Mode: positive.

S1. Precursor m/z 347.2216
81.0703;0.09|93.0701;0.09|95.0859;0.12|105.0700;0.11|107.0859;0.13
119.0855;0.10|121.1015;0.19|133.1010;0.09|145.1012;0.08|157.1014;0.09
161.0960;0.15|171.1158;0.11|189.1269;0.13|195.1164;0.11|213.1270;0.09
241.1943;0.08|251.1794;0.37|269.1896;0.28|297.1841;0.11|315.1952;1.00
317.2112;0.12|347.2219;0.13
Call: Ion C21H31O4+, likely [M+H]+ of C21H30O4; structure open. It comes off at 546 s.

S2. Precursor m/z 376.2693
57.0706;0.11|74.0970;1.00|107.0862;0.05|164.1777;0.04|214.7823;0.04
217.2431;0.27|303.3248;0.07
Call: Tentative composition C19H38NO6+. It comes off at 546 s.
Fragment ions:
  57.0706 = C4H9+
  74.0970 = C4H12N+
  107.0862 = C8H11+

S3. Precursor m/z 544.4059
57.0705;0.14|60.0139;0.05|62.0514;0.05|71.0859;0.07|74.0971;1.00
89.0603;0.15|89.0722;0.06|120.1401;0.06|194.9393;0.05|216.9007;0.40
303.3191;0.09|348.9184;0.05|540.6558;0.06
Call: Low-mass fragments fit 89.0603 C4H9O2+, 74.0971 C4H12N+, 71.0859 C5H11+, 57.0705 C4H9+. Formula: undetermined. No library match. It comes off at 546 s.

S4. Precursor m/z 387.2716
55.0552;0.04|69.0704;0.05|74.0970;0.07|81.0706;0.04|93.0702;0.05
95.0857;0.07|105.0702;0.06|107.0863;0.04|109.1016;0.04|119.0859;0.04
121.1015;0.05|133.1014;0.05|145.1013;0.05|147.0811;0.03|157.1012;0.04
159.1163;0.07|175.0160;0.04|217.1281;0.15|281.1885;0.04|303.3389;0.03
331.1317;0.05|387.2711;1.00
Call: Low-mass fragments fit 157.1012 C12H13+, 145.1013 C11H13+, 133.1014 C10H13+, 121.1015 C9H13+, 119.0859 C9H11+, 109.1016 C8H13+, 107.0863 C8H11+, 105.0702 C8H9+, 95.0857 C7H11+, 93.0702 C7H9+, 81.0706 C6H9+, 74.0970 C4H12N+, 69.0704 C5H9+. Formula: undetermined. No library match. It comes off at 547 s.

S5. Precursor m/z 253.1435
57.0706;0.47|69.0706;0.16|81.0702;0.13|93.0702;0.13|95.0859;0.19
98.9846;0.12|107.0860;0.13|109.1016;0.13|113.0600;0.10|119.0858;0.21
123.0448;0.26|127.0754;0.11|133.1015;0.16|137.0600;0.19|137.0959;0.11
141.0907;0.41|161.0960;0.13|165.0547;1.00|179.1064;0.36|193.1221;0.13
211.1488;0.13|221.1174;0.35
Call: Ion C14H21O4+, likely [M+H]+ of C14H20O4; structure open. It comes off at 548 s.
Fragment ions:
  57.0706 = C4H9+
  69.0706 = C5H9+
  81.0702 = C6H9+
  93.0702 = C7H9+
  95.0859 = C7H11+
  107.0860 = C8H11+
  109.1016 = C8H13+
  113.0600 = C6H9O2+
  119.0858 = C9H11+
  123.0448 = C7H7O2+
  127.0754 = C7H11O2+
  133.1015 = C10H13+
  137.0600 = C8H9O2+
  137.0959 = C9H13O+
  141.0907 = C8H13O2+
  161.0960 = C11H13O+ loss of C3H8O3
  165.0547 = C9H9O3+ loss of C5H12O
  179.1064 = C11H15O2+ loss of C3H6O2
  193.1221 = C12H17O2+ loss of C2H4O2
  221.1174 = C13H17O3+ loss of CH4O

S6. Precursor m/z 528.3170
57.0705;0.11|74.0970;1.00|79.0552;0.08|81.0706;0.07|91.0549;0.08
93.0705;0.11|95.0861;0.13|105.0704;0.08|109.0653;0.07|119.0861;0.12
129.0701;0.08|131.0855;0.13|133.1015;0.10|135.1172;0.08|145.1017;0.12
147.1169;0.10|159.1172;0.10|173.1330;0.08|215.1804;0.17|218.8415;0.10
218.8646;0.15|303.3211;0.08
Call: Tentative formulas, best first: C27H46NO9+, score 0.78. Under C27H46NO9+: fragment formulas: 215.1804 C16H23+, 173.1330 C13H17+, 159.1172 C12H15+, 147.1169 C11H15+, 145.1017 C11H13+, 135.1172 C10H15+, 133.1015 C10H13+, 131.0855 C10H11+, 129.0701 C10H9+, 119.0861 C9H11+, 109.0653 C7H9O+, 105.0704 C8H9+, 95.0861 C7H11+, 93.0705 C7H9+, 91.0549 C7H7+, 81.0706 C6H9+, 79.0552 C6H7+, 74.0970 C4H12N+, 57.0705 C4H9+. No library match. It comes off at 558 s.

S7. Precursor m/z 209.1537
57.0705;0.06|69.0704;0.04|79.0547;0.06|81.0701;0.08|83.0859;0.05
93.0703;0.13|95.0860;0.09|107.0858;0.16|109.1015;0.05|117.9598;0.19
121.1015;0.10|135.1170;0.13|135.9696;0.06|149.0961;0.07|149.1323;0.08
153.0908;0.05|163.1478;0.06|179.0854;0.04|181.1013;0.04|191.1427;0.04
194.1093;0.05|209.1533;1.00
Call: Ion C13H21O2+, likely [M+H]+ of C13H20O2; structure open. It comes off at 565 s.
Fragment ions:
  57.0705 = C4H9+
  69.0704 = C5H9+
  79.0547 = C6H7+
  81.0701 = C6H9+
  83.0859 = C6H11+
  93.0703 = C7H9+
  95.0860 = C7H11+
  107.0858 = C8H11+
  109.1015 = C8H13+
  121.1015 = C9H13+ loss of C4H8O2
  135.1170 = C10H15+ loss of C3H6O2
  149.0961 = C10H13O+ loss of C3H8O
  149.1323 = C11H17+ loss of C2H4O2
  153.0908 = C9H13O2+ loss of C4H8
  163.1478 = C12H19+ loss of CH2O2
  191.1427 = C13H19O+ loss of H2O
  209.1533 = precursor

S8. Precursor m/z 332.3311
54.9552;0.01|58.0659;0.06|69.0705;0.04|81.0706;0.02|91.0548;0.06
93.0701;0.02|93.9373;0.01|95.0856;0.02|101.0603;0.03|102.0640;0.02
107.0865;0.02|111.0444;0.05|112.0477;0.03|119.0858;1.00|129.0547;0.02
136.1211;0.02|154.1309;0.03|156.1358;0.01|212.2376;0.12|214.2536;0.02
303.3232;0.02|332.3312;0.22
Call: Likely dodecyl-[(4-ethylphenyl)methyl]-dimethylazanium, CCCCCCCCCCCC[N+](C)(C)Cc1ccc(CC)cc1 or a close isomer (C23H42N, [M]+). Class: Benzene and substituted derivatives. It comes off at 565 s.
Fragment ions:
  58.0659 = C3H8N+
  91.0548 = C7H7+
  119.0858 = C9H11+
  212.2376 = C14H30N+
  332.3312 = precursor
Possible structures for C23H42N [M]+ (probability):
  dodecyl-[(4-ethylphenyl)methyl]-dimethylazanium, CCCCCCCCCCCC[N+](C)(C)Cc1ccc(CC)cc1 0.70
  something else 0.30

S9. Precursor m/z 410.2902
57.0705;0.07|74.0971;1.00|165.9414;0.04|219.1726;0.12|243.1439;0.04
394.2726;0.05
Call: Tentative composition C23H40NO5+. It comes off at 566 s.
Fragment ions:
  57.0705 = C4H9+
  74.0971 = C4H12N+

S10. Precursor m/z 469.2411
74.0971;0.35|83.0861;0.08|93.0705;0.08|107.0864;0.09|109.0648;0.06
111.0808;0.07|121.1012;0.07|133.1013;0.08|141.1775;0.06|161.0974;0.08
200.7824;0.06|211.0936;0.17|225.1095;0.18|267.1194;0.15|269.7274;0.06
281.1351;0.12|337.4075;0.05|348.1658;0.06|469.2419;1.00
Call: The ion is C22H38NaO9+. A better scan would help confirm this. It comes off at 567 s.

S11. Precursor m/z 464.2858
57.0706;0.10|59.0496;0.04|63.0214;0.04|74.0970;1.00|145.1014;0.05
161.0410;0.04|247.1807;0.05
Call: Tentative composition C22H42NO9+. This ion alone may not settle the call. It comes off at 568 s.
Fragment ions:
  57.0706 = C4H9+
  145.1014 = C11H13+

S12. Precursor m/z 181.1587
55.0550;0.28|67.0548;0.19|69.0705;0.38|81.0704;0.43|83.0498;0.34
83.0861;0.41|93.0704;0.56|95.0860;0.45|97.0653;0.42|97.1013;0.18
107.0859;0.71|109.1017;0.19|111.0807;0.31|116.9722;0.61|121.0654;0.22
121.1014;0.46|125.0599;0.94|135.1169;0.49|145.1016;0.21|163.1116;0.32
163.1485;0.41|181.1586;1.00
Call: The ion is C12H21O+. It comes off at 574 s.
Fragment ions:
  55.0550 = C4H7+
  67.0548 = C5H7+
  69.0705 = C5H9+
  81.0704 = C6H9+
  83.0498 = C5H7O+ loss of C7H14
  83.0861 = C6H11+ loss of C6H10O
  93.0704 = C7H9+ loss of C5H12O
  95.0860 = C7H11+ loss of C5H10O
  97.0653 = C6H9O+ loss of C6H12
  97.1013 = C7H13+ loss of C5H8O
  107.0859 = C8H11+ loss of C4H10O
  109.1017 = C8H13+ loss of C4H8O
  111.0807 = C7H11O+ loss of C5H10
  121.1014 = C9H13+ loss of C3H8O
  135.1169 = C10H15+ loss of C2H6O
  163.1485 = C12H19+ loss of H2O
  181.1586 = precursor

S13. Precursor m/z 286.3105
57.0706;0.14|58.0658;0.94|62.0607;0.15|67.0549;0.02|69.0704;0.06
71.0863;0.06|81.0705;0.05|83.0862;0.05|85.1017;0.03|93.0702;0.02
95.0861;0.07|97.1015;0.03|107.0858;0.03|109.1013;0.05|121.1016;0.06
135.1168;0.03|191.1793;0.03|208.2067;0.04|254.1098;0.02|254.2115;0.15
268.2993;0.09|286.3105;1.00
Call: Ion C18H40NO+, likely [M+H]+ of C18H39NO; structure open. It comes off at 575 s.
Fragment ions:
  57.0706 = C4H9+
  58.0658 = C3H8N+
  62.0607 = C2H8NO+
  69.0704 = C5H9+
  71.0863 = C5H11+
  81.0705 = C6H9+
  83.0862 = C6H11+
  95.0861 = C7H11+
  109.1013 = C8H13+
  286.3105 = precursor

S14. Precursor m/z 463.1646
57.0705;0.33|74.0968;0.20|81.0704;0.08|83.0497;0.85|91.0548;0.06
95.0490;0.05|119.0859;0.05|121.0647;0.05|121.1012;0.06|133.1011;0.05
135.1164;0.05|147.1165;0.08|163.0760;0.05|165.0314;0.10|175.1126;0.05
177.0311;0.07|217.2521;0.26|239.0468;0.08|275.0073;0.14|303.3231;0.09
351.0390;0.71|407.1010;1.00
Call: Ion C20H33O8P2+, likely [M+H]+ of C20H32O8P2; structure open. It comes off at 575 s.

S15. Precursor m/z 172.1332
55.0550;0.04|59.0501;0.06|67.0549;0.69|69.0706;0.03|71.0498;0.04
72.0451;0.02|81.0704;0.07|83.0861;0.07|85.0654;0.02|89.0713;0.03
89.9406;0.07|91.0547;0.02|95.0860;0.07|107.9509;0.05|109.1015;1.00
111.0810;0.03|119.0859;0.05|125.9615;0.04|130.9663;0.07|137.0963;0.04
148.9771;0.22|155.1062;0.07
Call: Ion C9H18NO2+, likely [M+NH4]+ of C9H14O2; structure open. It comes off at 576 s.
Fragment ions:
  59.0501 = C3H7O+
  67.0549 = C5H7+
  81.0704 = C6H9+ loss of C3H9NO2
  83.0861 = C6H11+ loss of C3H7NO2
  95.0860 = C7H11+ loss of C2H7NO2
  109.1015 = C8H13+ loss of CH5NO2
  119.0859 = C9H11+ loss of 2 H2O + NH3
  137.0963 = C9H13O+ loss of H2O + NH3
  155.1062 = C9H15O2+ loss of NH3

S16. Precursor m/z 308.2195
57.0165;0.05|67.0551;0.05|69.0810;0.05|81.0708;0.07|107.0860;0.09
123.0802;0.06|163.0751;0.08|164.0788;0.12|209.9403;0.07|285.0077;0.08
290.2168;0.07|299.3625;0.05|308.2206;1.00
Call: The ion is C16H31NNaO3+. This ion alone may not settle the call. It comes off at 577 s.

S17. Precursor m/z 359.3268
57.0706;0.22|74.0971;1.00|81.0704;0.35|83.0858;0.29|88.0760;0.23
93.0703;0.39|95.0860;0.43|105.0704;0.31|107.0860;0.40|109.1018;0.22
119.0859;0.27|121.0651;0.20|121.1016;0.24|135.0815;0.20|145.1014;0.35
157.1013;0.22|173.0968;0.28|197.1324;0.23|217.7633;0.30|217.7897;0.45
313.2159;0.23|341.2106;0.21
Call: Tentative composition C20H43N2O3+. This spectrum alone may not be enough to confirm it. It comes off at 577 s.
Fragment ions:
  57.0706 = C4H9+
  74.0971 = C4H12N+
  81.0704 = C6H9+
  83.0858 = C6H11+
  88.0760 = C4H10NO+
  93.0703 = C7H9+
  95.0860 = C7H11+
  105.0704 = C8H9+
  107.0860 = C8H11+
  109.1018 = C8H13+
  119.0859 = C9H11+
  121.0651 = C8H9O+
  121.1016 = C9H13+
  135.0815 = C9H11O+
  145.1014 = C11H13+
  157.1013 = C12H13+

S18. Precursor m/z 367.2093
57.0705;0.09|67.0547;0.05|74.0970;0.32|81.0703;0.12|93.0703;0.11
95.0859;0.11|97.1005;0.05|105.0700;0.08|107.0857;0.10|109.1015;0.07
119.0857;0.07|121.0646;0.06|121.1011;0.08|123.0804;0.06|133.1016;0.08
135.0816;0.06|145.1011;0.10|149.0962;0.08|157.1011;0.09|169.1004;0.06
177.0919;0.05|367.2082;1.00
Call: Tentative composition C18H32NaO6+. This ion alone may not settle the call. It comes off at 579 s.
Fragment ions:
  57.0705 = C4H9+
  67.0547 = C5H7+
  81.0703 = C6H9+
  93.0703 = C7H9+
  95.0859 = C7H11+
  97.1005 = C7H13+
  105.0700 = C8H9+
  107.0857 = C8H11+
  109.1015 = C8H13+
  119.0857 = C9H11+
  121.0646 = C8H9O+
  121.1011 = C9H13+
  123.0804 = C8H11O+
  133.1016 = C10H13+
  135.0816 = C9H11O+
  145.1011 = C11H13+
  149.0962 = C10H13O+
  157.1011 = C12H13+
  177.0919 = C11H13O2+
  367.2082 = precursor

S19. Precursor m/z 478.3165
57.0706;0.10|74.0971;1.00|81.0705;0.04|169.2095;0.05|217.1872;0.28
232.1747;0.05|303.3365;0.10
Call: Low-mass fragments fit 74.0971 C4H12N+. Tentative formulas, best first: C27H44NO6+, score 0.29. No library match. It comes off at 579 s.

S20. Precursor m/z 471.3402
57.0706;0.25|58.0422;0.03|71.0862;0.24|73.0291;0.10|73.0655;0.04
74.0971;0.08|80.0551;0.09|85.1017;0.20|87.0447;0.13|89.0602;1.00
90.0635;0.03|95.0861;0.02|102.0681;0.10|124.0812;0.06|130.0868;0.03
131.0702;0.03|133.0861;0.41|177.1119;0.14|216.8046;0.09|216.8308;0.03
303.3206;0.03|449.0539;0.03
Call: Low-mass fragments fit 133.0861 C6H13O3+, 89.0602 C4H9O2+, 87.0447 C4H7O2+, 85.1017 C6H13+, 74.0971 C4H12N+, 73.0291 C3H5O2+, 71.0862 C5H11+. Formula: undetermined. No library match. It comes off at 581 s.

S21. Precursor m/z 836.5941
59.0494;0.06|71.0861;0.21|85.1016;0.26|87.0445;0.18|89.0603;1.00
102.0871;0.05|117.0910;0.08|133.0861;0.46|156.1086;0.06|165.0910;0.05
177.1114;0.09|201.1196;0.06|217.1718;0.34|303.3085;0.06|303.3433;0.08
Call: Ion C40H86NO16+, likely [M+NH4]+ of C40H82O16; structure open. Class: Organooxygen compounds. It comes off at 584 s.
Fragment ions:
  59.0494 = C3H7O+
  71.0861 = C5H11+
  85.1016 = C6H13+
  87.0445 = C4H7O2+
  89.0603 = C4H9O2+
  117.0910 = C6H13O2+
  133.0861 = C6H13O3+
  165.0910 = C10H13O2+
Possible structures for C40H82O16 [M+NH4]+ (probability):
  CCCCCCCCCCOCCOCCOCCOCCOCCOCCOCCOCCOCCOCCOCCOCCOCCOCCOCCO 0.48
  something else 0.52

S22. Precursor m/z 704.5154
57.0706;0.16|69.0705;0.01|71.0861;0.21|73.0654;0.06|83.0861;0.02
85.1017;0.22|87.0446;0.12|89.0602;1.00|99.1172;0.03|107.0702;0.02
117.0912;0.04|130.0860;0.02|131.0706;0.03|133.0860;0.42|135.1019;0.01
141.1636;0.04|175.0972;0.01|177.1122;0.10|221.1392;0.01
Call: [M+NH4]+ of C34H70O13; a weak lead is CCCCCCCCCCOCCOCCOCCOCCOCCOCCOCCOCCOCCOCCOCCOCCO or something close to it. Class: Organooxygen compounds. It comes off at 584 s.
Fragment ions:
  57.0706 = C4H9+
  71.0861 = C5H11+
  73.0654 = C4H9O+
  85.1017 = C6H13+
  87.0446 = C4H7O2+
  89.0602 = C4H9O2+
  117.0912 = C6H13O2+
  133.0860 = C6H13O3+
  141.1636 = C10H21+
  177.1122 = C8H17O4+
Possible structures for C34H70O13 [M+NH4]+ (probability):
  CCCCCCCCCCOCCOCCOCCOCCOCCOCCOCCOCCOCCOCCOCCOCCO 0.58
  something else 0.42

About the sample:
Source given for the study: environmental samples
Mass spectrometer: Q Exactive HF
Preparation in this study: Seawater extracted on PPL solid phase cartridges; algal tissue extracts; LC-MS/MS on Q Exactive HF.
Water position: Mid_water
Setting: kelp forest site 2
Material: seawater dissolved organic matter
Extract: PPL solid phase extraction
Project: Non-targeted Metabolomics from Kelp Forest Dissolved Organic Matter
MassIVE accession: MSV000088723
